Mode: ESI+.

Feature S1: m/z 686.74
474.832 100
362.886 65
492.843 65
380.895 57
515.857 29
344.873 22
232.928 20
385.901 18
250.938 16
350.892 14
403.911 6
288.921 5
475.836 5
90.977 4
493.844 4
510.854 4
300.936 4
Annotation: Likely inorganic or metal-containing ion. Retention 21.9 min.

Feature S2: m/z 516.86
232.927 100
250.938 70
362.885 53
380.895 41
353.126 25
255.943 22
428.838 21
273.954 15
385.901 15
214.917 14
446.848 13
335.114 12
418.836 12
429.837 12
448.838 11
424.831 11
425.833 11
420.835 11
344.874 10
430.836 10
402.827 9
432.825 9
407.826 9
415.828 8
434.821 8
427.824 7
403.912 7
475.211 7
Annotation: Likely inorganic or metal-containing ion. Retention 22.0 min.

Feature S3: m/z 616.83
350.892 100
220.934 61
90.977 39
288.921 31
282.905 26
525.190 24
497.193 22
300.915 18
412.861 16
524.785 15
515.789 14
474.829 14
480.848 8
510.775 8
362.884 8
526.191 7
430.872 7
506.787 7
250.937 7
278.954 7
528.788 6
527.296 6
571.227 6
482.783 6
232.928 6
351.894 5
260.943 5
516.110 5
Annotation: Likely inorganic or metal-containing ion. Retention 22.0 min.

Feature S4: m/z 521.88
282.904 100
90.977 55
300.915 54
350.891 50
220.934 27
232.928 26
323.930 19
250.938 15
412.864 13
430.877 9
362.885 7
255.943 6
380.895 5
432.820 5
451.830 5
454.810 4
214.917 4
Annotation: Likely inorganic or metal-containing ion. Retention 21.9 min.

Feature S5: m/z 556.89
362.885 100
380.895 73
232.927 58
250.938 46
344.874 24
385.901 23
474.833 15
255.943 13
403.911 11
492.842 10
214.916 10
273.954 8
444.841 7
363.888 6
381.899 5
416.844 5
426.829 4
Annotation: Likely inorganic or metal-containing ion. Retention 21.9 min.

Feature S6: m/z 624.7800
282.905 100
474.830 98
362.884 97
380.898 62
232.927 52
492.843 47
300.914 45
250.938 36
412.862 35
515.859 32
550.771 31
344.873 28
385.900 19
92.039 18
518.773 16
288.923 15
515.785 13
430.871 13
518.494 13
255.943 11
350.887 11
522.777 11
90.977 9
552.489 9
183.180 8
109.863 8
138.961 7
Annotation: Likely inorganic or metal-containing ion. Retention 21.9 min.

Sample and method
Species: Nostoc punctiforme
Instrument: Q Exactive
Preparation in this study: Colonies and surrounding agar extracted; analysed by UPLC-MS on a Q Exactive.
Strain: ATCC 29133 (PCC 73102)
Genotype: pks2 knockout
Extract: colony and surrounding agar
Title: Nostoc punctiforme ATCC 29133
